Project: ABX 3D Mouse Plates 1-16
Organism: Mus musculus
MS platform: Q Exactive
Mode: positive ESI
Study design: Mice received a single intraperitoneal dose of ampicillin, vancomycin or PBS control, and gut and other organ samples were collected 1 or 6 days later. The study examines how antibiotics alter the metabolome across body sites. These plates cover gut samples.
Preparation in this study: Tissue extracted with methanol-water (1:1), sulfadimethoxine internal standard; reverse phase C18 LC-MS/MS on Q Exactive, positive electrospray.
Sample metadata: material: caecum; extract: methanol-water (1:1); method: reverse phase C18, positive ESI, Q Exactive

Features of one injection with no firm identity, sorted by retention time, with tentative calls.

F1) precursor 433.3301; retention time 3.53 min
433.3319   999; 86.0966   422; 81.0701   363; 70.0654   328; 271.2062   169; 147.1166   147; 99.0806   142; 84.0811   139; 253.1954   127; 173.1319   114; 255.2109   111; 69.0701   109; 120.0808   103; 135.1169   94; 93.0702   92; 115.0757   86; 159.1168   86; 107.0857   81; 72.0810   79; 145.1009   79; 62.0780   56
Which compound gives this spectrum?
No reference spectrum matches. Formula: undetermined. Low-mass fragments fit 173.1319 C13H17+, 159.1168 C12H15+, 147.1166 C11H15+, 145.1009 C11H13+, 135.1169 C10H15+, 120.0808 C8H10N+, 115.0757 C6H11O2+, 107.0857 C8H11+, 99.0806 C6H11O+, 93.0702 C7H9+, 86.0966 C5H12N+, 84.0811 C5H10N+, 81.0701 C6H9+, 72.0810 C4H10N+, 70.0654 C4H8N+, 69.0701 C5H9+.

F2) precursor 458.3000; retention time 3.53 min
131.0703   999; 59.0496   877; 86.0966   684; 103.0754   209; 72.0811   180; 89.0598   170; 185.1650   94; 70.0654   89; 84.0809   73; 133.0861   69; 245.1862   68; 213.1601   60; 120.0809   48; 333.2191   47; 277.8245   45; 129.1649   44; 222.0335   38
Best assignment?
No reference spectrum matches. Ranked ion formulas (unconfirmed): C26H40N3O4+ 0.19. Low-mass fragments fit 133.0861 C6H13O3+, 131.0703 C6H11O3+, 103.0754 C5H11O2+, 89.0598 C4H9O2+, 86.0966 C5H12N+, 84.0809 C5H10N+, 72.0811 C4H10N+, 70.0654 C4H8N+, 59.0496 C3H7O+.

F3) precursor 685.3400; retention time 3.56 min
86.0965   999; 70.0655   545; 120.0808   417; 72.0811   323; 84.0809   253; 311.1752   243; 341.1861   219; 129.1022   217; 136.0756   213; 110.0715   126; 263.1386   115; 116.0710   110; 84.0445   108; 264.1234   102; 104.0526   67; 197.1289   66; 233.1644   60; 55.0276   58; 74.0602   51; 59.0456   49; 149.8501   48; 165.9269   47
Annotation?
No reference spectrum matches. Formula: undetermined. Low-mass fragments fit 120.0808 C8H10N+, 116.0710 C5H10NO2+, 86.0965 C5H12N+, 84.0809 C5H10N+, 84.0445 C4H6NO+, 74.0602 C3H8NO+, 72.0811 C4H10N+, 70.0655 C4H8N+.

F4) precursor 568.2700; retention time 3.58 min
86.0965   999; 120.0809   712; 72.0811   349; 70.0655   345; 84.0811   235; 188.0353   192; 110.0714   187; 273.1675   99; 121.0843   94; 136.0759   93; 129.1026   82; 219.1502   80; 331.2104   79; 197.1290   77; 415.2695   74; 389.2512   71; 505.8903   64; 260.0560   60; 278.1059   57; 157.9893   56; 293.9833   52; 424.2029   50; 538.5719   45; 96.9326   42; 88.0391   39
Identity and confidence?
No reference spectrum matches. Formula: undetermined. Low-mass fragments fit 136.0759 C8H10NO+, 129.1026 C6H13N2O+, 120.0809 C8H10N+, 110.0714 C5H8N3+, 86.0965 C5H12N+, 84.0811 C5H10N+, 72.0811 C4H10N+, 70.0655 C4H8N+.

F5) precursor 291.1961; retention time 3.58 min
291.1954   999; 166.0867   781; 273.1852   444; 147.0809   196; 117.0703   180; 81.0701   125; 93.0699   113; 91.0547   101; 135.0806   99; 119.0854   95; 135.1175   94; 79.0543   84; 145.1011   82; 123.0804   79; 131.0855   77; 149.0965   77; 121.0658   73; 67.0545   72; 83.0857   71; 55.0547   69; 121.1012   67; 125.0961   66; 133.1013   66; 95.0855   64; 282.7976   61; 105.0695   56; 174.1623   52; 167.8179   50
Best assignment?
Composition C18H27O3+; not identified further.
Assigned peaks: 291.1954 precursor | 273.1852 C18H25O2+ | 149.0965 C10H13O+ | 147.0809 C10H11O+ | 145.1011 C11H13+ | 135.1175 C10H15+ | 135.0806 C9H11O+ | 133.1013 C10H13+ | 131.0855 C10H11+ | 125.0961 C8H13O+ | 123.0804 C8H11O+ | 121.1012 C9H13+ | 121.0658 C8H9O+ | 119.0854 C9H11+ | 117.0703 C9H9+ | 105.0695 C8H9+ | 95.0855 C7H11+ | 93.0699 C7H9+ | 91.0547 C7H7+ | 83.0857 C6H11+ | 81.0701 C6H9+ | 79.0543 C6H7+ | 67.0545 C5H7+ | 55.0547 C4H7+

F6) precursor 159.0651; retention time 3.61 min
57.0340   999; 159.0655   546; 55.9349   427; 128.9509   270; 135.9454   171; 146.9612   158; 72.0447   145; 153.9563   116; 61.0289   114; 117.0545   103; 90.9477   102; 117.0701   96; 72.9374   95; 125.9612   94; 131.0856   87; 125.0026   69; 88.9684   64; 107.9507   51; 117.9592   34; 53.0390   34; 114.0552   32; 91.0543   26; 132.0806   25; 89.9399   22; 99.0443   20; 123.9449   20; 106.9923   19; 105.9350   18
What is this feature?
Best ion formula, uncertain: C7H11O4+. Possibly formed in the source.

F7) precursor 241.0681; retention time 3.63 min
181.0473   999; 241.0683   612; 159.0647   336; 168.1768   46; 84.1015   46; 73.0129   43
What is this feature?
Tentatively triacetin, CC(=O)OCC(COC(C)=O)OC(C)=O (C9H14O6, [M+Na]+).
Chance of each structure for C9H14O6 [M+Na]+: 0.58 triacetin, CC(=O)OCC(COC(C)=O)OC(C)=O | 0.08 dimethyl 3-acetyloxypentanedioate, COC(=O)CC(CC(=O)OC)OC(C)=O | 0.34 something else
Assigned peaks: 241.0683 precursor | 181.0473 C7H10NaO4+ | 159.0647 C7H11O4+

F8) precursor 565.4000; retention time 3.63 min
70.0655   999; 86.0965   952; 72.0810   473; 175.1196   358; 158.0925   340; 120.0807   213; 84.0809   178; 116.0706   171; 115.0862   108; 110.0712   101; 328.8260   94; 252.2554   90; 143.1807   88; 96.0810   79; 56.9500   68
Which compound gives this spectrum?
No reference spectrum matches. Formula: undetermined. Low-mass fragments fit 158.0925 C6H12N3O2+, 120.0807 C8H10N+, 116.0706 C5H10NO2+, 115.0862 C5H11N2O+, 110.0712 C5H8N3+, 96.0810 C6H10N+, 86.0965 C5H12N+, 84.0809 C5H10N+, 72.0810 C4H10N+, 70.0655 C4H8N+.

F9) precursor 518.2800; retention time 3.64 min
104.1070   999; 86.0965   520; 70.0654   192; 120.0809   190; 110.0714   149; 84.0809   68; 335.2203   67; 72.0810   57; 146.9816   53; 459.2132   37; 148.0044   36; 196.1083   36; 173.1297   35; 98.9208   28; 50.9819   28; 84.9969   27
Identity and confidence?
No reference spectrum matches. Formula: undetermined. Low-mass fragments fit 120.0809 C8H10N+, 110.0714 C5H8N3+, 104.1070 C5H14NO+, 86.0965 C5H12N+, 84.0809 C5H10N+, 72.0810 C4H10N+, 70.0654 C4H8N+.

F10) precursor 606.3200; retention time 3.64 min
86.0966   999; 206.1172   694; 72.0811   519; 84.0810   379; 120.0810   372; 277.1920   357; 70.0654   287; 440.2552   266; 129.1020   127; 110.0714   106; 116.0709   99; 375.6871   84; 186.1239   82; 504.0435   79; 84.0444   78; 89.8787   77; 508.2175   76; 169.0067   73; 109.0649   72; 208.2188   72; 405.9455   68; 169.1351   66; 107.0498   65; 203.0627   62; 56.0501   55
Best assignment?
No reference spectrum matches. Formula: undetermined. Low-mass fragments fit 120.0810 C8H10N+, 116.0709 C5H10NO2+, 110.0714 C5H8N3+, 109.0649 C7H9O+, 107.0498 C7H7O+, 86.0966 C5H12N+, 84.0810 C5H10N+, 84.0444 C4H6NO+, 72.0811 C4H10N+, 70.0654 C4H8N+, 56.0501 C3H6N+.

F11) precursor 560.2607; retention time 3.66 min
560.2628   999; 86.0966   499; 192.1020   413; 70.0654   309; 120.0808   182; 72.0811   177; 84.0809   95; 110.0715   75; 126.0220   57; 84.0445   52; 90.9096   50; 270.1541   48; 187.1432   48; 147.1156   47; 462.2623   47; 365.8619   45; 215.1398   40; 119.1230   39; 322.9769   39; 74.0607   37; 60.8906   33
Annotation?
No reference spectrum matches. Formula: undetermined. Low-mass fragments fit 120.0808 C8H10N+, 86.0966 C5H12N+, 84.0809 C5H10N+, 84.0445 C4H6NO+, 74.0607 C3H8NO+, 72.0811 C4H10N+, 70.0654 C4H8N+.

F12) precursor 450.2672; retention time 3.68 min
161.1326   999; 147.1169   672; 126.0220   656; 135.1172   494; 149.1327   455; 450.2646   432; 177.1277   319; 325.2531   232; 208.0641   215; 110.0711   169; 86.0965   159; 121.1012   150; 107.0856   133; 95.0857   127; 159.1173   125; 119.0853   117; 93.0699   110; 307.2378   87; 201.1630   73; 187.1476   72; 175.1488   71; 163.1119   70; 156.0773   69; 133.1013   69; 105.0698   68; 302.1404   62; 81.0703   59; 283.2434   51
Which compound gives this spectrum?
Tentatively CC(CC(=O)NCCS(=O)(=O)O)C1CCC2C3C(O)CC4CC(O)CCC4(C)C3CCC12C or a related isomer (C25H43NO6S, [M+H-2H2O]+). Class: Steroids and steroid derivatives.
Assigned peaks: 450.2646 precursor | 325.2531 C23H33O+ | 302.1404 C17H20NO4+ | 283.2434 C21H31+ | 208.0641 C7H14NO4S+ | 201.1630 C15H21+ | 187.1476 C14H19+ | 177.1277 C12H17O+ | 175.1488 C13H19+ | 163.1119 C11H15O+ | 161.1326 C12H17+ | 159.1173 C12H15+ | 149.1327 C11H17+ | 147.1169 C11H15+ | 135.1172 C10H15+ | 133.1013 C10H13+ | 126.0220 C2H8NO3S+ | 121.1012 C9H13+ | 119.0853 C9H11+ | 107.0856 C8H11+ | 105.0698 C8H9+ | 95.0857 C7H11+ | 93.0699 C7H9+ | 86.0965 C5H12N+ | 81.0703 C6H9+

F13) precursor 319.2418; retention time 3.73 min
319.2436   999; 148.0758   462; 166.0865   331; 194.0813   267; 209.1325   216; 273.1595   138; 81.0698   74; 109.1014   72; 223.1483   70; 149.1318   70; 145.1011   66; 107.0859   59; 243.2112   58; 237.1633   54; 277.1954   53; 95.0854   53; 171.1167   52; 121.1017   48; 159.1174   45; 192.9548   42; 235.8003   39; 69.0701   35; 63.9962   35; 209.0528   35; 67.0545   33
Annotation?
Best ion formula, uncertain: C24H31+. A better scan would help confirm this.

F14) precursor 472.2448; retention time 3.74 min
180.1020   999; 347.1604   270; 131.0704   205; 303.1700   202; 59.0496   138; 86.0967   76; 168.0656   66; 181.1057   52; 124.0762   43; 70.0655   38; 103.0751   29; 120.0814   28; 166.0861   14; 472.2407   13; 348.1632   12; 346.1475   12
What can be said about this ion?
Best ion formula, uncertain: C25H34N3O6+. Another ion of the same compound would help confirm this.
Assigned peaks: 472.2407 precursor | 347.1604 C18H23N2O5+ | 303.1700 C17H23N2O3+ | 180.1020 C10H14NO2+ | 168.0656 C8H10NO3+ | 131.0704 C6H11O3+ | 124.0762 C7H10NO+ | 86.0967 C5H12N+ | 59.0496 C3H7O+

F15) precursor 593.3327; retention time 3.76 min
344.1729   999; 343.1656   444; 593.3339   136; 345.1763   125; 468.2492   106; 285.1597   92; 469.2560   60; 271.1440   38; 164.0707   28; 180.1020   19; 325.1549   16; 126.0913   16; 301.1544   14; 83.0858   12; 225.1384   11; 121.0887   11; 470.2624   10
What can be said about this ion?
Ion C33H45N4O6+, likely [M+H]+ of C33H44N4O6; structure open. Class: Tetrapyrroles and derivatives.
Chance of each structure for C33H44N4O6 [M+H]+: 0.16 CCC1=C(C)C(Cc2[nH]c(C=C3N=C(CC4NC(=O)C(C)C4CC)C(C)=C3CCC(=O)O)c(CCC(=O)O)c2C)NC1=O (in silico) | 0.84 something else
Assigned peaks: 593.3339 precursor | 468.2492 C26H34N3O5+ | 344.1729 C19H24N2O4+• | 343.1656 C19H23N2O4+ | 285.1597 C17H21N2O2+

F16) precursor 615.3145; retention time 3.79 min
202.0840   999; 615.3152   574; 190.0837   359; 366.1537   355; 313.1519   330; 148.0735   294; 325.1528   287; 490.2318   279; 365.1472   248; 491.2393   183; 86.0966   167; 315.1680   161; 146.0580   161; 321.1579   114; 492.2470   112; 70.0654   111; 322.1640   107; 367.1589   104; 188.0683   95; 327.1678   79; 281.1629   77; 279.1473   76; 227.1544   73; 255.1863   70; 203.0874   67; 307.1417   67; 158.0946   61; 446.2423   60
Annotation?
Tentatively Urobilinogen, CCC1=C(C)C(Cc2[nH]c(Cc3[nH]c(CC4NC(=O)C(C)=C4CC)c(C)c3CCC(=O)O)c(CCC(=O)O)c2C)NC1=O (C33H44N4O6, [M+Na]+). Class: Tetrapyrroles and derivatives.
Chance of each structure for C33H44N4O6 [M+Na]+: 0.64 Urobilinogen, CCC1=C(C)C(Cc2[nH]c(Cc3[nH]c(CC4NC(=O)C(C)=C4CC)c(C)c3CCC(=O)O)c(CCC(=O)O)c2C)NC1=O | 0.04 CCC1=C(C)C(Cc2[nH]c(Cc3[nH]c(CC4NC(=O)C(CC)=C4C)c(C)c3CCC(=O)O)c(CCC(=O)O)c2C)NC1=O | 0.32 something else
Assigned peaks: 615.3152 precursor | 492.2470 C26H35N3NaO5+ | 325.1528 C17H22N2NaO3+ | 321.1579 C18H22N2NaO2+ | 281.1629 C16H22N2NaO+ | 279.1473 C16H20N2NaO+ | 255.1863 C17H23N2+ | 227.1544 C15H19N2+ | 202.0840 C10H13NNaO2+ | 190.0837 C9H13NNaO2+ | 188.0683 C9H11NNaO2+ | 158.0946 C9H13NNa+ | 148.0735 C7H11NNaO+ | 146.0580 C7H9NNaO+ | 86.0966 C5H12N+ | 70.0654 C4H8N+

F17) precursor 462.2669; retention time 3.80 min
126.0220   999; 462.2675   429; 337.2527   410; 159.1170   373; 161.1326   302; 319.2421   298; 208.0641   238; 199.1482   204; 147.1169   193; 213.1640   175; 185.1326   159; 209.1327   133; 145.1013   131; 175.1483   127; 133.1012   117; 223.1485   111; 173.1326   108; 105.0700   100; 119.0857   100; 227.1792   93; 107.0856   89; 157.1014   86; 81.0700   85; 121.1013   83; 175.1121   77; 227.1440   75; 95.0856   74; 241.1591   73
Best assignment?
Best ion formula, uncertain: C26H40NO4S+.
Assigned peaks: 462.2675 precursor | 337.2527 C24H33O+ | 319.2421 C24H31+ | 241.1591 C17H21O+ | 227.1792 C17H23+ | 227.1440 C16H19O+ | 223.1485 C17H19+ | 213.1640 C16H21+ | 209.1327 C16H17+ | 208.0641 C7H14NO4S+ | 199.1482 C15H19+ | 185.1326 C14H17+ | 175.1483 C13H19+ | 175.1121 C12H15O+ | 173.1326 C13H17+ | 161.1326 C12H17+ | 159.1170 C12H15+ | 157.1014 C12H13+ | 147.1169 C11H15+ | 145.1013 C11H13+ | 133.1012 C10H13+ | 126.0220 C2H8NO3S+ | 121.1013 C9H13+ | 119.0857 C9H11+ | 107.0856 C8H11+ | 105.0700 C8H9+ | 95.0856 C7H11+ | 81.0700 C6H9+

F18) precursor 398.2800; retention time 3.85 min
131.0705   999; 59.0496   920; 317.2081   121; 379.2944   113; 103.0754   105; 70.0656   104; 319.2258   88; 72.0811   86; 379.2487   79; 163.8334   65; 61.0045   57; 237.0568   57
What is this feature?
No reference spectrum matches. Formula: undetermined. Low-mass fragments fit 131.0705 C6H11O3+, 103.0754 C5H11O2+, 72.0811 C4H10N+, 70.0656 C4H8N+, 59.0496 C3H7O+.

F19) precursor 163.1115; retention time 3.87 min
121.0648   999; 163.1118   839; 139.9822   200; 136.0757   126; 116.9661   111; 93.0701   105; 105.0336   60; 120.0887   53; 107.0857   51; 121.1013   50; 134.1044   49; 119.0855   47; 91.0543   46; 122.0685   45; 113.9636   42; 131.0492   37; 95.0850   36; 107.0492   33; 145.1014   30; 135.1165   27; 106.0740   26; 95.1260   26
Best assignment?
Ion C11H15O+, likely [M+H]+ of C11H14O; structure open.
Chance of each structure for C11H14O [M+H]+: 0.44 4'-Isopropylacetophenone, CC(=O)c1ccc(C(C)C)cc1 | 0.56 something else
Assigned peaks: 163.1118 precursor | 121.1013 C9H13+ | 121.0648 C8H9O+ | 119.0855 C9H11+ | 107.0857 C8H11+ | 105.0336 C7H5O+ | 93.0701 C7H9+ | 91.0543 C7H7+
